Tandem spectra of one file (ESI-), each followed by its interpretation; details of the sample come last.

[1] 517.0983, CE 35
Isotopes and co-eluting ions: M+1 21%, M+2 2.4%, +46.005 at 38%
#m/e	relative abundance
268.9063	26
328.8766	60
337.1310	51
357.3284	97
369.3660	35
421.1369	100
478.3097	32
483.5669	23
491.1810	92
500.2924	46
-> Best ion formula, uncertain: C24H21O13-. Another ion of the same compound would help confirm this. Some main peaks are unassigned, so the spectrum may be mixed. tR 50.2 min.

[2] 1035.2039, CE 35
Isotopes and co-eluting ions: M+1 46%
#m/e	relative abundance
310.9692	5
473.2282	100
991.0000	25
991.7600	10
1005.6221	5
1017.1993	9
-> Best ion formula, uncertain: C48H43O26-. (p = 0.61). tR 50.1 min.
Peak assignments: 473.2282 C37H29-

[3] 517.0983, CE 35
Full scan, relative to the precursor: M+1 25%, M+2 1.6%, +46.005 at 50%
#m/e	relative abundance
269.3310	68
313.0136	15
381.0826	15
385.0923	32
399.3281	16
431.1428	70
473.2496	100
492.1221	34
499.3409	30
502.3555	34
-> Best ion formula, uncertain: C24H21O13-. Some main peaks are unassigned, so the spectrum may be mixed. tR 50.3 min.

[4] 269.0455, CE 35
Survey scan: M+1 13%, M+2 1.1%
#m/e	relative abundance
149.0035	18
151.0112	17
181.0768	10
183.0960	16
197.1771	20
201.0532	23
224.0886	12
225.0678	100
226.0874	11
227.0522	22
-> Best ion formula, uncertain: C15H9O5-. Some main peaks are unassigned, so the spectrum may be mixed. tR 50.2 min.

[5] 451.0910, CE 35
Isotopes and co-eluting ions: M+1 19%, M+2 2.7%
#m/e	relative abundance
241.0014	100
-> Best ion formula, uncertain: C17H23O12S-. (p = 0.87). tR 50.5 min.
Peak assignments: 241.0014 C6H9O8S-

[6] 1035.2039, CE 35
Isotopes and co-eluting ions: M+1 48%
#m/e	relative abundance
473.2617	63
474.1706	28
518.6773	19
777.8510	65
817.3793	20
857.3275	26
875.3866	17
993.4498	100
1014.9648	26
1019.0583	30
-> Best ion formula, uncertain: C48H43O26-. This scan alone may not settle the call. Some main peaks are unassigned, so the spectrum may be mixed. tR 50.2 min.

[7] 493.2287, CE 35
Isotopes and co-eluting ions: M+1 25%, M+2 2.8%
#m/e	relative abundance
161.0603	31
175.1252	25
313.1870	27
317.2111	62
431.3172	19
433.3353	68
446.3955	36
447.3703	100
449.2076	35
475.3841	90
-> Composition C22H37O12-; not identified further. This scan alone may not settle the call. Some main peaks are unassigned, so the spectrum may be mixed. tR 50.4 min.

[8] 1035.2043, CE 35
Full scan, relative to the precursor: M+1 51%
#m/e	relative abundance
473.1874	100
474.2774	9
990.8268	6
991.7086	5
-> Best ion formula, uncertain: C48H43O26-. This scan alone may not settle the call. tR 50.1 min.

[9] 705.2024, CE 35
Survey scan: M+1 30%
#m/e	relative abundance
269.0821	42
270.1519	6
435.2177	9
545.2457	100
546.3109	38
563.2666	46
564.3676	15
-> Composition C33H37O17-; not identified further. This scan alone may not settle the call. Some main peaks are unassigned, so the spectrum may be mixed. tR 50.3 min.

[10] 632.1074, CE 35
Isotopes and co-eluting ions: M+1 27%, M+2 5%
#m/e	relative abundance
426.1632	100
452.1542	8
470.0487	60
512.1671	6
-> Formula candidates: C28H28NO12P2- 0.29. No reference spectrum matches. tR 49.8 min.

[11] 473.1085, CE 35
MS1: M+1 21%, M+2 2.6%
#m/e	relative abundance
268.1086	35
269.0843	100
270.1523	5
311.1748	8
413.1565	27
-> Composition C23H21O11-; not identified further. This scan alone may not settle the call. tR 50.5 min.

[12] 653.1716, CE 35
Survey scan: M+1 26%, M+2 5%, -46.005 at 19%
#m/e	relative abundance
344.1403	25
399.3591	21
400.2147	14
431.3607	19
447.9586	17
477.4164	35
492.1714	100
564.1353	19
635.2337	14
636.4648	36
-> Composition C29H33O17-; not identified further. This scan alone may not settle the call. Some main peaks are unassigned, so the spectrum may be mixed. tR 50.0 min.

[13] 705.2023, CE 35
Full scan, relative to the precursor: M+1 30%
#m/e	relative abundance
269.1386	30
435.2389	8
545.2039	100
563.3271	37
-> Likely formula C33H38O17 ([M-H]-, ion C33H37O17-). This scan alone may not settle the call. (p = 0.83). tR 50.3 min.
Peak assignments: 269.1386 C14H21O5- | 545.2039 C28H33O11- (C5H4O6 lost)

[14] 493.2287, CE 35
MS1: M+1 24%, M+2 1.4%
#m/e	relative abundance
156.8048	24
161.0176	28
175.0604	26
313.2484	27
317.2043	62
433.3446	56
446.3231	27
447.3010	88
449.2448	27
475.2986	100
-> Composition C22H37O12-; not identified further. This scan alone may not settle the call. Some main peaks are unassigned, so the spectrum may be mixed. tR 50.4 min.

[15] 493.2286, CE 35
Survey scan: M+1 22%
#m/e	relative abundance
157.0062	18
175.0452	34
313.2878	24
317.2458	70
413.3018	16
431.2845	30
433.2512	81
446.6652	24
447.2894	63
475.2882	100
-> Composition C22H37O12-; not identified further. This scan alone may not settle the call. Some main peaks are unassigned, so the spectrum may be mixed. tR 50.5 min.

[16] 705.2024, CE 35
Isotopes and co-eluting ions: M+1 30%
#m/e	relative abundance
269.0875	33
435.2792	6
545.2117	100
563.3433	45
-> Composition C33H37O17-; not identified further. This scan alone may not settle the call. Some main peaks are unassigned, so the spectrum may be mixed. tR 50.3 min.

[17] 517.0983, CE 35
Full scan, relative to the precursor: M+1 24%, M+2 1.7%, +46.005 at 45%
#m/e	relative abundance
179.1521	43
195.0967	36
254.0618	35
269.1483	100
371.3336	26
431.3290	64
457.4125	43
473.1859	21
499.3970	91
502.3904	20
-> Best ion formula, uncertain: C24H21O13-. This scan alone may not settle the call. Some main peaks are unassigned, so the spectrum may be mixed. tR 50.4 min.

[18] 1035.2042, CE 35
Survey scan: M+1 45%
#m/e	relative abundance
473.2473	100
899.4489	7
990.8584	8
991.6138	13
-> Best ion formula, uncertain: C48H43O26-. (p = 0.68). tR 50.0 min.
Peak assignments: 473.2473 C34H33O2-

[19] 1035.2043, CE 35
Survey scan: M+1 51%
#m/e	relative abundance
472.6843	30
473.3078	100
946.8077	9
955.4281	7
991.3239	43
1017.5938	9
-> Best ion formula, uncertain: C48H43O26-. tR 50.1 min.

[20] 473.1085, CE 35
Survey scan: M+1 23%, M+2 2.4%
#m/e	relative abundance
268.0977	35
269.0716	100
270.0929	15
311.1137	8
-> Best ion formula, uncertain: C23H21O11-. May be an in-source fragment. Some main peaks are unassigned, so the spectrum may be mixed. tR 50.3 min.

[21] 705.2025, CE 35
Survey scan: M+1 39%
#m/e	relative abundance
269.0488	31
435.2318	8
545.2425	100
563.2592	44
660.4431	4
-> Composition C33H37O17-; not identified further. This scan alone may not settle the call. tR 50.3 min.

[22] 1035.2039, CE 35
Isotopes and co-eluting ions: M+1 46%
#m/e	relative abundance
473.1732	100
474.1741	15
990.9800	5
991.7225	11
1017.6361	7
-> Best ion formula, uncertain: C48H43O26-. This scan alone may not settle the call. tR 50.1 min.

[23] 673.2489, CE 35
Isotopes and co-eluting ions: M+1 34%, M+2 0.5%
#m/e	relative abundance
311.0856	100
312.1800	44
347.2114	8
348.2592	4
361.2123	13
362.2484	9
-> Likely formula C34H42O14 ([M-H]-, ion C34H41O14-). Likely class: Lignan glycosides. This scan alone may not settle the call. (p = 0.75). tR 49.8 min.
Candidates for C34H42O14 [M-H]-, with the chance of each: 0.23 COc1cc(CC(CO)C(CO)Cc2ccc(OC3OC(COC(=O)c4ccc(O)c(OC)c4)C(O)C(O)C3O)c(OC)c2)ccc1O | 0.77 other

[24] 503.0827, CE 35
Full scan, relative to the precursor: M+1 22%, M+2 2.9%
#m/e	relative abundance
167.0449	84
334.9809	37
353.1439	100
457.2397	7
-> Best ion formula, uncertain: C23H19O13-. Another ion of the same compound would help confirm this. Some main peaks are unassigned, so the spectrum may be mixed. tR 50.4 min.

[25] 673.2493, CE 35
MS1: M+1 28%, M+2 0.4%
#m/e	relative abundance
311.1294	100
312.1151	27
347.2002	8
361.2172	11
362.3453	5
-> Likely formula C34H42O14 ([M-H]-, ion C34H41O14-). Likely class: Lignan glycosides. This scan alone may not settle the call. (p = 0.75). tR 49.8 min.
Candidates for C34H42O14 [M-H]-, with the chance of each: 0.23 COc1cc(CC(CO)C(CO)Cc2ccc(OC3OC(COC(=O)c4ccc(O)c(OC)c4)C(O)C(O)C3O)c(OC)c2)ccc1O | 0.77 other
Peak assignments: 311.1294 C19H19O4- | 312.1151 C22H16O2-• | 347.2002 C24H27O2- | 361.2172 C25H29O2-

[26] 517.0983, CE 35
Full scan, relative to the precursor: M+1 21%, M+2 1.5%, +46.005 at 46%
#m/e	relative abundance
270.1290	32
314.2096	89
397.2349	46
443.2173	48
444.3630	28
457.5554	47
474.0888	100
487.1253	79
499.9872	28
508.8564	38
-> Best ion formula, uncertain: C24H21O13-. Another ion of the same compound would help confirm this. Some main peaks are unassigned, so the spectrum may be mixed. tR 50.2 min.

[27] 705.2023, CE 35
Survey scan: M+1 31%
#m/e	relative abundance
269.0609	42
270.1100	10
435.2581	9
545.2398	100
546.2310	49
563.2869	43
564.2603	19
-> Composition C33H37O17-; not identified further. This scan alone may not settle the call. tR 50.4 min.

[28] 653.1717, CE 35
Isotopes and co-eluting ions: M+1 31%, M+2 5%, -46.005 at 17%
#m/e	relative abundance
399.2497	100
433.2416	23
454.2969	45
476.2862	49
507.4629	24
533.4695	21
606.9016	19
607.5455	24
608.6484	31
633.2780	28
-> Best ion formula, uncertain: C29H33O17-. Some main peaks are unassigned, so the spectrum may be mixed. tR 49.9 min.

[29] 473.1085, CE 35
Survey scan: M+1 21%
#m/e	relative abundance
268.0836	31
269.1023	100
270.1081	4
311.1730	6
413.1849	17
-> Composition C23H21O11-; not identified further. This scan alone may not settle the call. tR 50.4 min.

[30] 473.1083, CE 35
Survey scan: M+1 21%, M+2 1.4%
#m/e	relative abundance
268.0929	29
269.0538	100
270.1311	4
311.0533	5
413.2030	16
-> Composition C23H21O11-; not identified further. This scan alone may not settle the call. tR 50.4 min.

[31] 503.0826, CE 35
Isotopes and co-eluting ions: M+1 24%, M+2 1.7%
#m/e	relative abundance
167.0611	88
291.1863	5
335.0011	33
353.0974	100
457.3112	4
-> Best ion formula, uncertain: C23H19O13-. Another ion of the same compound would help confirm this. Some main peaks are unassigned, so the spectrum may be mixed. tR 50.4 min.

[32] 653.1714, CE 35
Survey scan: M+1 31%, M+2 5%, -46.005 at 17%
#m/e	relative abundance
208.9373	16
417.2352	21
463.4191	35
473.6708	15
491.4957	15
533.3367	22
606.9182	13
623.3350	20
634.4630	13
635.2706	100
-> Best ion formula, uncertain: C29H33O17-. This scan alone may not settle the call. Some main peaks are unassigned, so the spectrum may be mixed. tR 49.9 min.

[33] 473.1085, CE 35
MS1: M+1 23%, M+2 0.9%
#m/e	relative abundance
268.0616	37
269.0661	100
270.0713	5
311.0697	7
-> Likely formula C23H22O11 ([M-H]-, ion C23H21O11-). This scan alone may not settle the call. (p = 0.92). tR 50.0 min.
Peak assignments: 269.0661 C12H13O7-

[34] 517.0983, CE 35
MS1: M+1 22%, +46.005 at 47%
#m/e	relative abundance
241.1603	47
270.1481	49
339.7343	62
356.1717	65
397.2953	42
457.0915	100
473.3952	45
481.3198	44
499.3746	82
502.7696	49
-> Best ion formula, uncertain: C24H21O13-. Another ion of the same compound would help confirm this. Some main peaks are unassigned, so the spectrum may be mixed. tR 50.1 min.

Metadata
Listed for the study as a whole: Petroselinum crispum, blank sample
Mass spectrometer: LTQ-FT (Thermo Fisher Scientific)
Sample: tissue: root; treatment: cultivation shelf grown; cultivar: Paramount; organism: Petroselinum crispum
Project: LC-MS analysis of parsley
Repository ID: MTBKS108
